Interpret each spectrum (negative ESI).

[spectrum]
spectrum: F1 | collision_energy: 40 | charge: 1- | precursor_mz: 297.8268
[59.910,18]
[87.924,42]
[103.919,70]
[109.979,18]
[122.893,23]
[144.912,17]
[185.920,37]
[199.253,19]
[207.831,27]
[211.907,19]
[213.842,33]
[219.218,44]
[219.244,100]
Reads as inorganic or metal-containing ion. The spectrum may be mixed. Retention 163 s.

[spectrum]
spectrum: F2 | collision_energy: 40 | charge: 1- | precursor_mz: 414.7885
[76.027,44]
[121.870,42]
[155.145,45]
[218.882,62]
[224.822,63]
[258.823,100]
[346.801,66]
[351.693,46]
Reads as inorganic or metal-containing ion. Retention 162 s.

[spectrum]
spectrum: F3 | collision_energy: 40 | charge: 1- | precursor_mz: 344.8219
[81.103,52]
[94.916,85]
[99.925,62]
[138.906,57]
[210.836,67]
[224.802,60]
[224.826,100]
Reads as inorganic or metal-containing ion. Retention 164 s.

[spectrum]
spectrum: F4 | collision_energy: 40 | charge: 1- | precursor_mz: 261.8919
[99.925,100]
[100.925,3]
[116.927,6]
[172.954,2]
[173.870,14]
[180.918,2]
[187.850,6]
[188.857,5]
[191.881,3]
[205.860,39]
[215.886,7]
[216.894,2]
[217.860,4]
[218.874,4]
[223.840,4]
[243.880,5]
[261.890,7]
Reads as inorganic or metal-containing ion. The spectrum may be mixed. Retention 163 s.

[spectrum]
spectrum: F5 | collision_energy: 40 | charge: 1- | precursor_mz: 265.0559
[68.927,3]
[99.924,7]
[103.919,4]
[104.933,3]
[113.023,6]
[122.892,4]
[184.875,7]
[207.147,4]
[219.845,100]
Reads as inorganic or metal-containing ion. Retention 162 s.

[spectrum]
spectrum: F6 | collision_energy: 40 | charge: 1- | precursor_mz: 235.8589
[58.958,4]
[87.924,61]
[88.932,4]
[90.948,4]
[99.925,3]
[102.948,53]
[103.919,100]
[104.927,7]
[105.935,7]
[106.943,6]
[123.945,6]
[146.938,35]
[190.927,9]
Reads as inorganic or metal-containing ion. The spectrum may be mixed. Retention 164 s.

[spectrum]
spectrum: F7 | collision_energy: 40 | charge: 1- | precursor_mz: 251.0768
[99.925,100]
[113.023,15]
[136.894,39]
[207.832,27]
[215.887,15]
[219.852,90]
Reads as inorganic or metal-containing ion. A better scan would help confirm this. The spectrum may be mixed. Retention 164 s.

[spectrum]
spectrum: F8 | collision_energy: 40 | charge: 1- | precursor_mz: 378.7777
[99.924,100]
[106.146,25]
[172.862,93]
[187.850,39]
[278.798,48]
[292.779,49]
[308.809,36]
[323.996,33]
Reads as inorganic or metal-containing ion. Retention 162 s.

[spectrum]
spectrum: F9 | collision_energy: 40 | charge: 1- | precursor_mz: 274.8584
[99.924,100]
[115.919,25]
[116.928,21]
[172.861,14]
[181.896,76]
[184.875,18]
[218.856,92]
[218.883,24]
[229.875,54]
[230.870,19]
Reads as inorganic or metal-containing ion. Retention 164 s.

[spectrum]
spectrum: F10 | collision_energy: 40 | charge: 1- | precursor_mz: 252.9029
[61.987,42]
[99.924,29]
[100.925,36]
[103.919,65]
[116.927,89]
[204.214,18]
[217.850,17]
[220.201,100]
Reads as inorganic or metal-containing ion. The spectrum may be mixed. Retention 164 s.

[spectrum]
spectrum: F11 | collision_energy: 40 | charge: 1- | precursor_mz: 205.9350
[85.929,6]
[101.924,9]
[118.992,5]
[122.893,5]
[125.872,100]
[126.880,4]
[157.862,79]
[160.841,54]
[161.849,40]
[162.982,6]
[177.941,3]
Reads as inorganic or metal-containing ion. The spectrum may be mixed. Retention 162 s.

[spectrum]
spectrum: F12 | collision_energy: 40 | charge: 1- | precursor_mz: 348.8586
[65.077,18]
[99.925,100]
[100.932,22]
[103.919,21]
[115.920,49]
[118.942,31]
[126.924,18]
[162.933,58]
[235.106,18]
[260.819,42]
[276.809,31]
Reads as inorganic or metal-containing ion. Retention 163 s.

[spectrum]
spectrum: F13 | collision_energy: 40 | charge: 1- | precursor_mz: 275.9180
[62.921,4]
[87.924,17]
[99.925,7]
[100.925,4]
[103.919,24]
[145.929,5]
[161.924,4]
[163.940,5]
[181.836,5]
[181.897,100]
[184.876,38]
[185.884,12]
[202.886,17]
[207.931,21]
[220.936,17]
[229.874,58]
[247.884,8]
Reads as inorganic or metal-containing ion. The spectrum may be mixed. Retention 162 s.

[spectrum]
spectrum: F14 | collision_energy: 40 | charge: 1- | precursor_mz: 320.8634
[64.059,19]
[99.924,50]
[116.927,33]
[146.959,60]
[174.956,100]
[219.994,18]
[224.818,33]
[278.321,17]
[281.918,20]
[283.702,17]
Reads as inorganic or metal-containing ion. The spectrum may be mixed. Retention 163 s.

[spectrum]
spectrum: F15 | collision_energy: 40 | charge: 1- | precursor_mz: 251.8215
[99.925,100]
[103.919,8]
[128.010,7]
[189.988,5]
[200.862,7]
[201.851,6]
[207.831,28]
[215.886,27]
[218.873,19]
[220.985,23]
Reads as inorganic or metal-containing ion. The spectrum may be mixed. Retention 163 s.

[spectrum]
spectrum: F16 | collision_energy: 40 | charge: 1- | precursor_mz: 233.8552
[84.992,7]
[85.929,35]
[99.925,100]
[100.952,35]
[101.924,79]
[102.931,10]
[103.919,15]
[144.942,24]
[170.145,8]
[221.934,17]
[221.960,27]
Reads as inorganic or metal-containing ion. The spectrum may be mixed. Retention 164 s.

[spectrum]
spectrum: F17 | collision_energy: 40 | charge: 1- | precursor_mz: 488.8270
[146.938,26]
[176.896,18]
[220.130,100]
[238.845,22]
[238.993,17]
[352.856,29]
Reads as inorganic or metal-containing ion. A better scan would help confirm this. Retention 162 s.

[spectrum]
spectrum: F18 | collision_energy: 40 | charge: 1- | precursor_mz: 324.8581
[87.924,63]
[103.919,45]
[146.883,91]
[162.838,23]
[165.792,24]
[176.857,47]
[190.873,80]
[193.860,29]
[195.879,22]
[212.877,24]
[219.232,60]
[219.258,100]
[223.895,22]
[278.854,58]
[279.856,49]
Reads as inorganic or metal-containing ion. Retention 162 s.

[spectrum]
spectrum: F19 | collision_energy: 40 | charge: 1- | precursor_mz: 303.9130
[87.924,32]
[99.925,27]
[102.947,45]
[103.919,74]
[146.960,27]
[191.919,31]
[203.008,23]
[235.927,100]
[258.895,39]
Reads as inorganic or metal-containing ion. Retention 163 s.

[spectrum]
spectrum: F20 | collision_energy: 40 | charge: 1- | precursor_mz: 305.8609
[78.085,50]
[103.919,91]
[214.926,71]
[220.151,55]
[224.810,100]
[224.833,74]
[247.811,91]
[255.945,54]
Reads as inorganic or metal-containing ion. Retention 164 s.

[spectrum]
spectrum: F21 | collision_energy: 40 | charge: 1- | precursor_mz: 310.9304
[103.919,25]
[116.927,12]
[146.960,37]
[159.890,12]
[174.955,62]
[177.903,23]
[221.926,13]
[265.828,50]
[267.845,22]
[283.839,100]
Reads as inorganic or metal-containing ion. Retention 163 s.

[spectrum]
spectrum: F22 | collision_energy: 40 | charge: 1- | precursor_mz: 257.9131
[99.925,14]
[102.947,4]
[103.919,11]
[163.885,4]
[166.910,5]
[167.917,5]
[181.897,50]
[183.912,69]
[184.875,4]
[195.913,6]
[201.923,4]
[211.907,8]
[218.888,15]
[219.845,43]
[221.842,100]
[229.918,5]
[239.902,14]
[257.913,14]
Reads as inorganic or metal-containing ion. Retention 162 s.

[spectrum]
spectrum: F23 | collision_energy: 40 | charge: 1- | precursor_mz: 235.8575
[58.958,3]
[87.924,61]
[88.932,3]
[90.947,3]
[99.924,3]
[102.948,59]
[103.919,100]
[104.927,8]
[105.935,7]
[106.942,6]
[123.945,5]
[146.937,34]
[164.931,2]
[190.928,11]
Reads as inorganic or metal-containing ion. The spectrum may be mixed. Retention 162 s.

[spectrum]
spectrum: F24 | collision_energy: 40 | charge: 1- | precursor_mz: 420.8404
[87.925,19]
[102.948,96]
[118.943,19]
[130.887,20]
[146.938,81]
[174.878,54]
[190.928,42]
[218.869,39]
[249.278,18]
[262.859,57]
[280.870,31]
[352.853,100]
Reads as inorganic or metal-containing ion. Retention 163 s.

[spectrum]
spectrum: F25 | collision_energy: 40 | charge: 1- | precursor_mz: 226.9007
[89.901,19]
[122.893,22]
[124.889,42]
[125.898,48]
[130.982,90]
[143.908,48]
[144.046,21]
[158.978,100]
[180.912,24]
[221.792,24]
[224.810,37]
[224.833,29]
Reads as inorganic or metal-containing ion. The spectrum may be mixed. Retention 162 s.

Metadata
Sample origin: Edwardsiella tarda
Mass spectrometer: Agilent 6470A
Preparation in this study: Cells grown in M9 with or without Arg for 5 h, quenched in cold methanol, extracted with methanol, dried, redissolved in 80% methanol; Vanquish UHPLC with C18 column, Orbitrap MS, Compound Discoverer.
Medium: M9 minimal medium
Strain: ATCC 15947
Treatment: exogenous L-arginine
Time: 5 h
Material: Bacterial cells
Data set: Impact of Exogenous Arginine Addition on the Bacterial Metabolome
